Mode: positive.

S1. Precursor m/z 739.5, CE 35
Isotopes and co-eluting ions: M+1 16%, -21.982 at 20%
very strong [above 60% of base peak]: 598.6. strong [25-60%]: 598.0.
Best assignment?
Ion formula probably C41H73NO8P+. What was isolated is the M+1 isotope of that ion. Observed at 49.8 min.

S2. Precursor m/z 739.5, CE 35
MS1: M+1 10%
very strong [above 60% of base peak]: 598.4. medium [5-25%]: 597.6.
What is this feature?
Ion formula probably C41H73NO8P+. What was isolated is the M+1 isotope of that ion. Observed at 49.9 min.

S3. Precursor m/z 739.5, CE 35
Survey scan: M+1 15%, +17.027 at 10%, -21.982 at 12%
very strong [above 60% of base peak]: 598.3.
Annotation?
Ion formula probably C41H73NO8P+. What was isolated is the M+1 isotope of that ion. Observed at 49.9 min.

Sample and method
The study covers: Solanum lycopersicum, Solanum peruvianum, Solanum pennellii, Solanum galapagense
MS platform: LTQ-FT (Thermo Fisher Scientific)
Sample metadata: organism: Solanum habrochaites; cultivar: LA1777; tissue: fruit
Data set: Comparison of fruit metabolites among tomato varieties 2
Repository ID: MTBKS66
